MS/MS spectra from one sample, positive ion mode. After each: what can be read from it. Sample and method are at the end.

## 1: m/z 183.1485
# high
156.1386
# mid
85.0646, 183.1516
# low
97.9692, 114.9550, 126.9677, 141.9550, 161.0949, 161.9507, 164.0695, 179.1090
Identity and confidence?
Fragment formulas: 156.1386 C9H18NO+, 85.0646 C5H9O+. Likely formula C10H18N2O ([M+H]+, ion C10H19N2O+). Retention time: 3.0 min.

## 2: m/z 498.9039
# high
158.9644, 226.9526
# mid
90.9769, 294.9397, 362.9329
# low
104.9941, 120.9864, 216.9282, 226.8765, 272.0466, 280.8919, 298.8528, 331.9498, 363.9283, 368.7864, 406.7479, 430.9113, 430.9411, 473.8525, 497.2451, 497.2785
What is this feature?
Reads as inorganic or metal-containing ion. Retention time: 7.5 min.

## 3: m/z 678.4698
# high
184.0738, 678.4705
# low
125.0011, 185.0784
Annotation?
Likely formula C35H68NO9P ([M+H]+, ion C35H69NO9P+). Likely class: Glycerophospholipids. Retention time: 5.3 min.

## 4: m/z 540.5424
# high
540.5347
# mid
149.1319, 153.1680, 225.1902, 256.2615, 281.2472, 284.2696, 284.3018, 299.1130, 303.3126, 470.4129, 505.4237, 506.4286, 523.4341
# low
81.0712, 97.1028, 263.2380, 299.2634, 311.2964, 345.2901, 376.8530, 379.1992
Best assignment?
Low-mass fragments fit 97.1028 C7H13+, 81.0712 C6H9+. Retention time: 5.6 min.

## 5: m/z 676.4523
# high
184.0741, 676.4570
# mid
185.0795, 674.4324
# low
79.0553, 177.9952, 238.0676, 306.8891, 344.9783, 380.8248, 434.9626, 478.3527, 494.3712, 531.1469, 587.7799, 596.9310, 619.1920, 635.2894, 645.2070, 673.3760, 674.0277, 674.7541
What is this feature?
Tentatively the lipid PS 29:0 (C35H68NO10P, [M+H-H2O]+). Retention time: 5.0 min.

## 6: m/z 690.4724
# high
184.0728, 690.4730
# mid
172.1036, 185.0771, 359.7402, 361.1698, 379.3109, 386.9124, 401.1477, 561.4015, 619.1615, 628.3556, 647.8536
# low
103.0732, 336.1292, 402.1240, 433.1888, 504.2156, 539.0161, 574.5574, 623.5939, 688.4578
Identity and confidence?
Tentatively the lipid PS 30:0 (C36H70NO10P, [M+H-H2O]+). Retention time: 5.2 min.

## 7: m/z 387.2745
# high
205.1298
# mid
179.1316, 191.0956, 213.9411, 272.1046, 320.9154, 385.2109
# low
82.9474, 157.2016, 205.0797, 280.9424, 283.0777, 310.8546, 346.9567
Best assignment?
The ion is C20H36N4NaO2+. A better scan would help confirm this. Retention time: 3.0 min.

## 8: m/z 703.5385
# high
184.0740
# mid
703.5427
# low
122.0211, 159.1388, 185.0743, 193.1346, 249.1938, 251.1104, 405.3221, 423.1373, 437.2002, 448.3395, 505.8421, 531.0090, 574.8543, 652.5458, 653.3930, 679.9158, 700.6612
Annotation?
Likely formula C38H75N2O7P ([M+H]+, ion C38H76N2O7P+). A better scan would help confirm this. Retention time: 5.1 min.

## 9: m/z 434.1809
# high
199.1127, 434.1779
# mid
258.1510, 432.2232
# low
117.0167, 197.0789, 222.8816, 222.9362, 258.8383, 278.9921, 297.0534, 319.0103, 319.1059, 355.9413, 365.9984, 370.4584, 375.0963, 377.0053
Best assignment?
Ranked ion formulas (unconfirmed): C22H28NO8+ (score 0.35, explains 45%). Neutral losses: C6H8O6 to 258.1510. Retention time: 2.4 min.

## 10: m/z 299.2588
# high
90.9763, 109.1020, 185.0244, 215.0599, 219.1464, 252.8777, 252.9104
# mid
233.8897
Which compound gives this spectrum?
Tentative composition C18H35O3+. Retention time: 6.1 min.

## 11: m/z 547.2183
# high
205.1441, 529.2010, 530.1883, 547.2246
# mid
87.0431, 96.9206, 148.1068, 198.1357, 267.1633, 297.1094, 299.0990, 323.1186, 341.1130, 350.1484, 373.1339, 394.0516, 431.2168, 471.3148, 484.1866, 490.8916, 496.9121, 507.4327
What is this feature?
Ranked ion formulas (unconfirmed): C27H32N4NaO7+ (score 0.14, explains 78%). Neutral losses: NH3 to 530.1883. Low-mass fragments fit 148.1068 C5H14N3O2+, 87.0431 C4H7O2+. Retention time: 3.9 min.

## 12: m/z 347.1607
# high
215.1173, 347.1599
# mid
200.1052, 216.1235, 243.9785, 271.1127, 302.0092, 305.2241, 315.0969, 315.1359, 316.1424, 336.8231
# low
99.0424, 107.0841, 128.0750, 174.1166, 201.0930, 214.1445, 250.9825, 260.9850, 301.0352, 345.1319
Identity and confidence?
Ranked ion formulas (unconfirmed): C18H23N2O5+ (score 0.40, explains 55%). Neutral losses: CH4O to 315.1359, C5H8O4 to 215.1173. Retention time: 3.1 min.

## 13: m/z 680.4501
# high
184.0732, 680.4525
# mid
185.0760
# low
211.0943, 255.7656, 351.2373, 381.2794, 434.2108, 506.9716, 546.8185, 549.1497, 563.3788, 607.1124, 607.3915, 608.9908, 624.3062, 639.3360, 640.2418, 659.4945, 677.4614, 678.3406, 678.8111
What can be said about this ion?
Tentative composition C34H67NO10P+. A better scan would help confirm this. Retention time: 5.0 min.

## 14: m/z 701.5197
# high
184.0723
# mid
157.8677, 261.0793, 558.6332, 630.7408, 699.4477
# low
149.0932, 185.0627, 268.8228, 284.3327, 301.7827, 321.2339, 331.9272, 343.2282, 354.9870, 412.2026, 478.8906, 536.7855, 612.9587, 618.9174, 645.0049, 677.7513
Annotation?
Ranked ion formulas (unconfirmed): C38H73N2O7S+ (score 0.08, explains 40%). Retention time: 4.8 min.

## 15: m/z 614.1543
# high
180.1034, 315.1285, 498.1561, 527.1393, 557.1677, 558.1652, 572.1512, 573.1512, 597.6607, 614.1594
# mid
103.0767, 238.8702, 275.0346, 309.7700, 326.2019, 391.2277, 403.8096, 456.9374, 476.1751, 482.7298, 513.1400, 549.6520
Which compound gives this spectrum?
Not annotated. Retention time: 4.0 min.

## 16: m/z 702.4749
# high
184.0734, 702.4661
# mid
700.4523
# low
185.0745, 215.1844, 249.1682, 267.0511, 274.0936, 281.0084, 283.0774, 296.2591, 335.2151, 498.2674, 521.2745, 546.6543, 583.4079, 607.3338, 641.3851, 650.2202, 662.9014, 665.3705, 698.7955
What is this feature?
Peaks explained: 296.2591 C18H34NO2+, 249.1682 C12H25O5+, 184.0734 C5H15NO4P+. Tentatively the lipid PS O-31:3 (C37H68NO9P, [M+H]+). Retention time: 5.3 min.

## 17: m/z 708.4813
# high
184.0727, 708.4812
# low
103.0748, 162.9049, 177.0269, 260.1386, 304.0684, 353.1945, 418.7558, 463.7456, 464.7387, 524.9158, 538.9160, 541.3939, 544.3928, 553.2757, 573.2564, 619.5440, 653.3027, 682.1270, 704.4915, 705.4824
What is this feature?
Tentatively the lipid PC 28:1;O2 (C36H71NO10P, [M]+). Retention time: 5.4 min.

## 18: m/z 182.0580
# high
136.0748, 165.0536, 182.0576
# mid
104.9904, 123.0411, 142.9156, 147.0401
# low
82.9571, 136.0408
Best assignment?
Ranked ion formulas (unconfirmed): C5H13NO4P+ (score 0.17, explains 46%). Retention time: 0.2 min.

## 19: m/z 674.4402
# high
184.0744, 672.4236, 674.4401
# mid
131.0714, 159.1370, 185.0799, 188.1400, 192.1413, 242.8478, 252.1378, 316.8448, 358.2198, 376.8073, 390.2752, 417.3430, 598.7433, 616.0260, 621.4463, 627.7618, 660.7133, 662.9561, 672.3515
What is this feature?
Tentatively the lipid PS 29:1 (C35H66NO10P, [M+H-H2O]+). Retention time: 4.7 min.

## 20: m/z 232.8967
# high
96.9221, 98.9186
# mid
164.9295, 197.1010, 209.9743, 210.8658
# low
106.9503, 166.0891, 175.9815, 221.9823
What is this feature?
Reads as inorganic or metal-containing ion. Retention time: 0.2 min.

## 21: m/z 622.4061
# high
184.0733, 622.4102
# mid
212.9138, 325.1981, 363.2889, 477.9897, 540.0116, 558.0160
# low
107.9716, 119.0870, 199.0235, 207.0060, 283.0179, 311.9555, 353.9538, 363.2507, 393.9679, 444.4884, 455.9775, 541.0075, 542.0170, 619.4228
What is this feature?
Peaks explained: 363.2889 C23H39O3+, 184.0733 C5H15NO4P+, 119.0870 C9H11+. Tentatively the lipid PC 23:1;O (C31H60NO9P, [M+H]+). Retention time: 4.9 min.

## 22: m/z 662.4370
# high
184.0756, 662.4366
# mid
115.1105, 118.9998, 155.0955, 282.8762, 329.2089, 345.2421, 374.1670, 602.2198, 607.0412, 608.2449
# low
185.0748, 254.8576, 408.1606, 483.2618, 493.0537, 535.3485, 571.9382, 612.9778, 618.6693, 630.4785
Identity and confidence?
Tentative composition C34H65NO9P+. Another ion of the same compound would help confirm this. Retention time: 5.1 min.

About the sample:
Sample origin: Homo sapiens
Acquired on: maXis
Preparation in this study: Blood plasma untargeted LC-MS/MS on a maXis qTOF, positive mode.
Material: blood plasma
Time: 300 min after dosing
Treatment: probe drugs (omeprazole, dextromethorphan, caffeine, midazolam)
Clinical group: before antibiotics
Title: INN - Drug Metabolism Blood
Accession: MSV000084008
